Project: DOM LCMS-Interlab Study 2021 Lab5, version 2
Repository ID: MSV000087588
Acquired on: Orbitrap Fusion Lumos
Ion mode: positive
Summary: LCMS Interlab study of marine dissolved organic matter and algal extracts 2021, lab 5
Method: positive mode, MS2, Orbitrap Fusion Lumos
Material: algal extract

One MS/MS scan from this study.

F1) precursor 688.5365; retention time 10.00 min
**Very strong, >50%** 284.294 [C18H38NO+] 474.342 [C25H48NO7+]
**Strong, 15-50%** 266.284 [C18H36N+] 496.499 [C36H64+•] 514.510 [C36H66O+•]
**Medium, 4-15%** 81.070 [C6H9+] 85.028 [C4H5O2+] 95.085 [C7H11+] 97.101 [C7H13+] 109.101 [C8H13+] 113.023 [C5H5O3+] 155.034 [C7H7O4+] 172.060 [C7H10NO4+] 173.044 [C7H9O5+] 184.073 228.232 [C14H30NO+] 240.268 [C16H34N+] 254.284 [C17H36N+] 285.298 326.305 [C20H40NO2+] 367.307 438.321 456.331 [C25H46NO6+] 494.493 [C32H64NO2+] 495.496 500.467 [C30H62NO4+] 513.506
**Weak, <4%** 102.055 229.235 232.081 250.092 267.287 286.300 426.321 512.502 672.526
Best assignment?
Ion C38H74NO9+, likely [M+H]+ of C38H73NO9; structure open.
Ranked candidates for C38H73NO9 [M+H]+: alpha-glucuronyl ceramide, CCCCCCCCCCCCCCCC(O)C(COC1OC(C(=O)O)C(O)C(O)C1O)NC(=O)CCCCCCCCCCCCC, p=0.50; something else, p=0.50
